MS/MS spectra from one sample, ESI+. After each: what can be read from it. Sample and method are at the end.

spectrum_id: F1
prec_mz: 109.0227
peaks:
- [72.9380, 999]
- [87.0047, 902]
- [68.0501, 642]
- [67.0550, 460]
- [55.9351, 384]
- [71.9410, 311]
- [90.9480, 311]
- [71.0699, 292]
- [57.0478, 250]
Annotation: Reads as inorganic or metal-containing ion. A better scan would help confirm this. Eluted at 10.9 min.

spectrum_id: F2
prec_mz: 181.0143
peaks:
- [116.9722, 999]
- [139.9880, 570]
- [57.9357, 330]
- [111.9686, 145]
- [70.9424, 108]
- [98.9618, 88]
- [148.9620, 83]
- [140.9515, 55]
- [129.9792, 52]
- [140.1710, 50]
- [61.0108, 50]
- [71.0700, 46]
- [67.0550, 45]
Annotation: Reads as inorganic or metal-containing ion. Eluted at 10.9 min.

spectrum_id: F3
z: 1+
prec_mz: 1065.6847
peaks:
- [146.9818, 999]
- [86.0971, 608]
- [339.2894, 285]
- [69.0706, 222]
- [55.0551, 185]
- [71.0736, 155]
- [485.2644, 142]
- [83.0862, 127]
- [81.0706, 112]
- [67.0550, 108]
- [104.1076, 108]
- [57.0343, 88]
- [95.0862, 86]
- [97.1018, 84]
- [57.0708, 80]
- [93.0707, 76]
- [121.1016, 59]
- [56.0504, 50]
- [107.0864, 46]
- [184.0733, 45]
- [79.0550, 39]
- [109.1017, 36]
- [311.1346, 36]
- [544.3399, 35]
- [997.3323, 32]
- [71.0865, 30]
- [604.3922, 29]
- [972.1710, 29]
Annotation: Likely the lipid LPC 18:1 (C26H52NO7P, [2M+Na]+). This ion alone may not settle the call. Eluted at 11.0 min.
Annotated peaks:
- 55.0551: C4H7+
- 56.0504: C3H6N+
- 57.0343: C3H5O+
- 57.0708: C4H9+
- 67.0550: C5H7+
- 69.0706: C5H9+
- 81.0706: C6H9+
- 83.0862: C6H11+
- 86.0971: C5H12N+
- 93.0707: C7H9+
- 95.0862: C7H11+
- 97.1018: C7H13+
- 104.1076: C5H14NO+
- 107.0864: C8H11+
- 121.1016: C9H13+
- 146.9818: C2H5NaO4P+
- 339.2894: C19H40NaO3+

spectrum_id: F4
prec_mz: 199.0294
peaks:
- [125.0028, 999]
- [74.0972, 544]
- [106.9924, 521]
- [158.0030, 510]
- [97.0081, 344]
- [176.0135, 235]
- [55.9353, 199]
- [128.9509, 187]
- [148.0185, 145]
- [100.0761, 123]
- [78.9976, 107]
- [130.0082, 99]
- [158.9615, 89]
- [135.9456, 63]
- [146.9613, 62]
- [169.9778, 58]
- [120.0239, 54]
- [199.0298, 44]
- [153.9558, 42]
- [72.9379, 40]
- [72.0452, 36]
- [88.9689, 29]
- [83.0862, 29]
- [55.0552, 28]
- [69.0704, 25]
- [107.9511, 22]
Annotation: No confident formula. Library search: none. Eluted at 11.0 min.

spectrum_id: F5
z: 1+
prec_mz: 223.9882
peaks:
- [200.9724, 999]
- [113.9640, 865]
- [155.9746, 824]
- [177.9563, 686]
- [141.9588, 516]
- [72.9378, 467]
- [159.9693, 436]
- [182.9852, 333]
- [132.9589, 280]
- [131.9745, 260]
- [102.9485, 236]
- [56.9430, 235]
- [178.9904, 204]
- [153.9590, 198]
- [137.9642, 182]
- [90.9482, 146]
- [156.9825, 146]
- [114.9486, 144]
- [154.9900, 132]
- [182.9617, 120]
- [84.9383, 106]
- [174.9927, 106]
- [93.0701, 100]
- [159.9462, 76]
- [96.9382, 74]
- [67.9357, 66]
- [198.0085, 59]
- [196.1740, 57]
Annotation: Reads as inorganic or metal-containing ion. Eluted at 10.9 min.

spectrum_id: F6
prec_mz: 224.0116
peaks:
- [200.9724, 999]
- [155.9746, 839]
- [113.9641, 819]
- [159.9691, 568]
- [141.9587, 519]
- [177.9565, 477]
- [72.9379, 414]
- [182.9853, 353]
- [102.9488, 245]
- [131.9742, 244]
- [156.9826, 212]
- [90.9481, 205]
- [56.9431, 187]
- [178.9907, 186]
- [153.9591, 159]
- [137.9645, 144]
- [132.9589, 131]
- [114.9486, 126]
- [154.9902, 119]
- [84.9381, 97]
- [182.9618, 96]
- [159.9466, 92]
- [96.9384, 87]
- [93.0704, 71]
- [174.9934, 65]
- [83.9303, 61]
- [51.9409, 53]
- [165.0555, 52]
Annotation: Reads as inorganic or metal-containing ion. Eluted at 10.9 min.

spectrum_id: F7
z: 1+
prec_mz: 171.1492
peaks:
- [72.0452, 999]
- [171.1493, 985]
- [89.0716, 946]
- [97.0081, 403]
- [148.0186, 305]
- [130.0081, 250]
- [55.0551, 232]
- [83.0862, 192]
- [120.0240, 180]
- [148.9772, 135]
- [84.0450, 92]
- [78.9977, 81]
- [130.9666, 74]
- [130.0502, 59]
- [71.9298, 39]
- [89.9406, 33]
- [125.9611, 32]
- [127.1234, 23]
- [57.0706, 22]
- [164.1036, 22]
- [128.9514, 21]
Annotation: C9H19N2O+; most likely C9H18N2O as [M+H]+. No structure assigned. Eluted at 11.0 min.
Candidates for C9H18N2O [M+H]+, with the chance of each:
- 3-Cyclohexyl-1,1-dimethylurea, CN(C)C(=O)NC1CCCCC1: 43%
- not listed: 57%
Annotated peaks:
- 55.0551: C4H7+
- 72.0452: C3H6NO+
- 83.0862: C6H11+
- 84.0450: C4H6NO+
- 89.0716: C3H9N2O+
- 171.1493: precursor

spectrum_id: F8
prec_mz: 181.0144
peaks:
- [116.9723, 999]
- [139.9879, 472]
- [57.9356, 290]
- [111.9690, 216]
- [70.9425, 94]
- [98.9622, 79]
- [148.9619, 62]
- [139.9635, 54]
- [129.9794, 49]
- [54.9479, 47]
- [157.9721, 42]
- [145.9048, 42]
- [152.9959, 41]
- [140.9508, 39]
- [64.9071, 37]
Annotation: Reads as inorganic or metal-containing ion. Eluted at 11.0 min.

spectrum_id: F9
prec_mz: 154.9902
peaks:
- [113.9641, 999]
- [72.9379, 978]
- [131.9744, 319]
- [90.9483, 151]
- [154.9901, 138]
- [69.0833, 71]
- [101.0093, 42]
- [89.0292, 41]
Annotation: Reads as inorganic or metal-containing ion. Eluted at 11.0 min.

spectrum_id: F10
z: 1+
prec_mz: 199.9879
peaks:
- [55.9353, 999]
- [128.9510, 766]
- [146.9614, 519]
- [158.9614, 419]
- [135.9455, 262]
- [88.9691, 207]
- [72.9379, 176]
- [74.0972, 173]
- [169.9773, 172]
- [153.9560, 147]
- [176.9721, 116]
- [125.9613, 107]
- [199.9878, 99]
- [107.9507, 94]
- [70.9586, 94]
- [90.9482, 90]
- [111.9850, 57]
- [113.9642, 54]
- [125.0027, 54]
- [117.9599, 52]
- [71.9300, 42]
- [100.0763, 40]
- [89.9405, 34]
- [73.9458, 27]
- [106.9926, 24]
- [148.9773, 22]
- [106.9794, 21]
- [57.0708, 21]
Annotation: Reads as inorganic or metal-containing ion. Eluted at 10.9 min.

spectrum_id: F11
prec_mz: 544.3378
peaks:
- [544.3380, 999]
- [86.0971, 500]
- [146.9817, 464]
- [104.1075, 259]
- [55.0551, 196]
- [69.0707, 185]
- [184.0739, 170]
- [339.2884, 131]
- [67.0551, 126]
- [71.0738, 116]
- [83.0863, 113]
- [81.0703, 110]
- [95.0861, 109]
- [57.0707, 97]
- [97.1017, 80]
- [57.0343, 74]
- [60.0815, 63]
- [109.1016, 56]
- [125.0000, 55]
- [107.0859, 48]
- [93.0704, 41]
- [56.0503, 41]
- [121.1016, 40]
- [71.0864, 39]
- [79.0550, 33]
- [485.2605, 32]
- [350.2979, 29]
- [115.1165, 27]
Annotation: Likely the lipid LPC 18:1 (C26H52NO7P, [M+Na]+). Eluted at 11.0 min.
Annotated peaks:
- 55.0551: C4H7+
- 56.0503: C3H6N+
- 57.0343: C3H5O+
- 57.0707: C4H9+
- 60.0815: C3H10N+
- 67.0551: C5H7+
- 69.0707: C5H9+
- 71.0864: C5H11+
- 79.0550: C6H7+
- 81.0703: C6H9+
- 83.0863: C6H11+
- 86.0971: C5H12N+
- 93.0704: C7H9+
- 95.0861: C7H11+
- 97.1017: C7H13+
- 104.1075: C5H14NO+
- 107.0859: C8H11+
- 109.1016: C8H13+
- 121.1016: C9H13+
- 146.9817: C2H5NaO4P+
- 339.2884: C19H40NaO3+
- 544.3380: precursor

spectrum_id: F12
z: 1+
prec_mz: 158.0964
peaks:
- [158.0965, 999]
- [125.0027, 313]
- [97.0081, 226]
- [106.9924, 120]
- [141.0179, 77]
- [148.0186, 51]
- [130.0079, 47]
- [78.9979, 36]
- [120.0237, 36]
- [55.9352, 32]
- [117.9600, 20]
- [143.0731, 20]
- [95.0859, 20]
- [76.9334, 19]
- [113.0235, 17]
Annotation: Ion formula probably C11H12N+. This spectrum alone may not be enough to confirm it. Eluted at 10.9 min.

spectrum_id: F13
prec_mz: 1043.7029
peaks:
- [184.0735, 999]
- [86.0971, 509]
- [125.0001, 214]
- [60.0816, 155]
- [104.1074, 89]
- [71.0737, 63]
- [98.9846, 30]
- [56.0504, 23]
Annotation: Likely the lipid LPC 18:1 (C26H52NO7P, [2M+H]+). This ion alone may not settle the call. Eluted at 11.0 min.
Annotated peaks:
- 60.0816: C3H10N+
- 86.0971: C5H12N+
- 104.1074: C5H14NO+
- 125.0001: C2H6O4P+
- 184.0735: C5H15NO4P+

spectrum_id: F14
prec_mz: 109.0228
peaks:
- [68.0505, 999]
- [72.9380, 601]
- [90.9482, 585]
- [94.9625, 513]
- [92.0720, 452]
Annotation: Reads as inorganic or metal-containing ion. A better scan would help confirm this. Eluted at 11.0 min.

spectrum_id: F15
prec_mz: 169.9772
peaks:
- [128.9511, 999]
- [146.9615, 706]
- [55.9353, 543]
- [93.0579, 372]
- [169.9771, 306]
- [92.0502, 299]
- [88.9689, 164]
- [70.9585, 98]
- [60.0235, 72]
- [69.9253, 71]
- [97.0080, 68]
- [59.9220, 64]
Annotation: Reads as inorganic or metal-containing ion. Eluted at 10.9 min.

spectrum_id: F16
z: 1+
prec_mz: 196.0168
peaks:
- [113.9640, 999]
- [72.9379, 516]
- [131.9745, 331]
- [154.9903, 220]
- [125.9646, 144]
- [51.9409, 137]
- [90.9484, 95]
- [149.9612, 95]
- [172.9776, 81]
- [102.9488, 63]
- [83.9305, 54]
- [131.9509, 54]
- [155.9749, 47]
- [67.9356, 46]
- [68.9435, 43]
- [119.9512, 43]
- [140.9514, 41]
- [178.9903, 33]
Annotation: Reads as inorganic or metal-containing ion. Eluted at 11.0 min.

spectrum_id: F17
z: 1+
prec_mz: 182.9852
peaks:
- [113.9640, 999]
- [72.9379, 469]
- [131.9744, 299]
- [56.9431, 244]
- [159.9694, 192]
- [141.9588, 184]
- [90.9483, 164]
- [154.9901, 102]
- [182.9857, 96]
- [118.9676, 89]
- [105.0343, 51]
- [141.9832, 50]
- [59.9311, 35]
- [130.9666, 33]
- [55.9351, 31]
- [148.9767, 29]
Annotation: Reads as inorganic or metal-containing ion. Eluted at 11.0 min.

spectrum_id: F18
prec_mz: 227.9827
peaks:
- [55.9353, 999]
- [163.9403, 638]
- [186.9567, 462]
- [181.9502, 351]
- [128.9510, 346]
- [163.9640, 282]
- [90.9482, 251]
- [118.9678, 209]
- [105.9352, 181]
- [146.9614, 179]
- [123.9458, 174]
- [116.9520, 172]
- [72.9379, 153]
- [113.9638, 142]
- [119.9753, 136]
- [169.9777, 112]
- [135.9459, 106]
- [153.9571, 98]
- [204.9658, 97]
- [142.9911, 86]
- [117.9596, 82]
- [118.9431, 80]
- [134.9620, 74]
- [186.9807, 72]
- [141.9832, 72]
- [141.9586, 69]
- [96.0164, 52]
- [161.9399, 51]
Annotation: Reads as inorganic or metal-containing ion. Eluted at 10.9 min.

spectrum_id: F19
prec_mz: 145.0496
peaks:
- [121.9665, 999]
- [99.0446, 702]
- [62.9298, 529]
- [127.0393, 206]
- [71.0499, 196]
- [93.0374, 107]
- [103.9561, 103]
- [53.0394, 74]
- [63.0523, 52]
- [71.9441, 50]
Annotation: The ion is C6H9O4+. Much of the strong signal is not assigned to this ion. Eluted at 11.0 min.

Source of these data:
Species: Mus musculus
Acquired on: Q Exactive
Preparation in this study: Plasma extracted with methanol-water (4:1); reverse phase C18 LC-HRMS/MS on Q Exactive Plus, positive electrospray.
Extract: methanol-water (4:1)
Health: healthy
Material: blood plasma
Treatment: control diet
Strain: C57Bl/6j
Method: C18 positive, Q Exactive Plus
Title: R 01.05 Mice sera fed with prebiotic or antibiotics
